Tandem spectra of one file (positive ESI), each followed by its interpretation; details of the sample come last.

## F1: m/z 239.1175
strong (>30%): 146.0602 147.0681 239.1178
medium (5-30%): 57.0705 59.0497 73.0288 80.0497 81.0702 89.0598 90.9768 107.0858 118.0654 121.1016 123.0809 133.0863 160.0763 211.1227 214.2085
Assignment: Best ion formula, uncertain: C15H15N2O+. This scan alone may not settle the call. RT 296 s.
Peak assignments: 57.0705: C4H9+; 59.0497: C3H7O+; 80.0497: C5H6N+; 81.0702: C6H9+; 107.0858: C8H11+; 118.0654: C8H8N+; 123.0809: C8H11O+; 146.0602: C9H8NO+ loss of C6H7N; 147.0681: C9H9NO+•; 160.0763: C10H10NO+ loss of C5H5N; 211.1227: C14H15N2+ loss of CO; 239.1178: C15H15N2O+ (precursor)

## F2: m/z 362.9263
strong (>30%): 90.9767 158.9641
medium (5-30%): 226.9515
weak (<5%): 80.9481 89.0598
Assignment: Probably not a sample metabolite as such: salt cluster ion, C5H5O10Na6+. RT 291 s.

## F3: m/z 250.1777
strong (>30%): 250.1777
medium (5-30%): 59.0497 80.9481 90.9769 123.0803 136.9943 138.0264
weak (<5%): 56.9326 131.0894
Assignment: Ion formula C13H25NNaO2+; adduct and structure open. Another ion of the same compound would help confirm this. RT 298 s.

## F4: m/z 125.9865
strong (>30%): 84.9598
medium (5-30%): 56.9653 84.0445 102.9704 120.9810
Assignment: Probably not a sample metabolite as such: calcium adduct ion, CaC3H4NO2+. RT 291 s.

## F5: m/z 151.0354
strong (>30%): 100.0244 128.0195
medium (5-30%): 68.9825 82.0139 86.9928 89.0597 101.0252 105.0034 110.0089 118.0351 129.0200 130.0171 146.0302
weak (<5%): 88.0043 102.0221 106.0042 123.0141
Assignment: Probably not a sample metabolite as such: magnesium adduct ion, MgC5H7N2O2+. RT 297 s.

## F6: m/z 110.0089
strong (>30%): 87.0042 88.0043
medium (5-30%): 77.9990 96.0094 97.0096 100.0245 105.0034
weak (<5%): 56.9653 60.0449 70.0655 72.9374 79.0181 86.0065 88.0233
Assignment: Probably not a sample metabolite as such: magnesium adduct ion, MgC3H4NO2+. RT 301 s.

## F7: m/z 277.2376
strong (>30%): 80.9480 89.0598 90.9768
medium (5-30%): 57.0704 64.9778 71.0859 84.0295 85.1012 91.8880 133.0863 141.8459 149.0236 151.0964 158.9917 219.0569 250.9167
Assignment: Ion formula C15H33O4+; adduct and structure open. Much of the strong signal is not assigned to this ion. RT 303 s.

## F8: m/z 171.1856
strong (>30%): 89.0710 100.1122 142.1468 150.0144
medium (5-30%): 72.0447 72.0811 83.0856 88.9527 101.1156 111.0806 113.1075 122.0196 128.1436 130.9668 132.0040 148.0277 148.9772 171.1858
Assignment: C10H23N2+; most likely C10H22N2 as [M+H]+. No structure assigned. RT 298 s.
Peak assignments: 72.0811: C4H10N+ loss of C6H13N; 83.0856: C6H11+ loss of C4H12N2; 100.1122: C6H14N+ loss of C4H9N; 113.1075: C6H13N2+ loss of C4H10; 128.1436: C8H18N+ loss of C2H5N; 171.1858: C10H23N2+ (precursor)

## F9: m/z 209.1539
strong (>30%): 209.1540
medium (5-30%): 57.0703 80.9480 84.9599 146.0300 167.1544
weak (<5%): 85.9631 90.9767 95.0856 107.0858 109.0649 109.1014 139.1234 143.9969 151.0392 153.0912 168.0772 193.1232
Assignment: Ion formula C13H21O2+; adduct and structure open. This scan alone may not settle the call. RT 291 s.

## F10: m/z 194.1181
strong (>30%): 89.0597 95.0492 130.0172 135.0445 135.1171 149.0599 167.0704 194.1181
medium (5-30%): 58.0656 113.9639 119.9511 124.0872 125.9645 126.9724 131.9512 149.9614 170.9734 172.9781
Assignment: Best ion formula, uncertain: C11H16NO2+. This spectrum alone may not be enough to confirm it. RT 294 s.
Peak assignments: 58.0656: C3H8N+; 95.0492: C6H7O+ loss of C5H9NO; 135.0445: C8H7O2+ loss of C3H9N; 135.1171: C10H15+ loss of CHNO2; 149.0599: C9H9O2+ loss of C2H7N; 194.1181: C11H16NO2+ (precursor)

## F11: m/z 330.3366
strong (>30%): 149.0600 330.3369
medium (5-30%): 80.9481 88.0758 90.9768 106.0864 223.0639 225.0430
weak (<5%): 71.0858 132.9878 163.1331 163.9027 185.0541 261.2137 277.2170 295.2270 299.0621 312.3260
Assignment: Ion formula C20H44NO2+; adduct and structure open. RT 305 s.

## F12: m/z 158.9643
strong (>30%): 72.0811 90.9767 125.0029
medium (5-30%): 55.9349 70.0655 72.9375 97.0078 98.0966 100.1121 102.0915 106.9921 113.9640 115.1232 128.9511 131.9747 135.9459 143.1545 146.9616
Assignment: Not annotated. RT 292 s.

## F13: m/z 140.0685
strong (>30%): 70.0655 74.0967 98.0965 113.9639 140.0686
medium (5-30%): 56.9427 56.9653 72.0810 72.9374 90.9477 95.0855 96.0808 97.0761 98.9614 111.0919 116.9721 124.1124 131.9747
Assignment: Fragments with one fitting formula: 72.0810 C4H10N+, 70.0655 C4H8N+. RT 297 s.

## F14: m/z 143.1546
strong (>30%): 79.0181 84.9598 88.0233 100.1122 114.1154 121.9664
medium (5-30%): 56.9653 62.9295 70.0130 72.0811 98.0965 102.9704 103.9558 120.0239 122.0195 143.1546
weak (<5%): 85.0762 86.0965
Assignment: C8H19N2+; most likely C8H18N2 as [M+H]+. No structure assigned. Much of the strong signal is not assigned to this ion. RT 291 s.

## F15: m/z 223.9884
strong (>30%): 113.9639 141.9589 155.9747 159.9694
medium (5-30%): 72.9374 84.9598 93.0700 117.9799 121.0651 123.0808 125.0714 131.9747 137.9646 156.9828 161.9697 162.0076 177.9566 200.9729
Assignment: Likely inorganic or metal-containing ion. RT 299 s.

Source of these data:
Sample: blank injection
MassIVE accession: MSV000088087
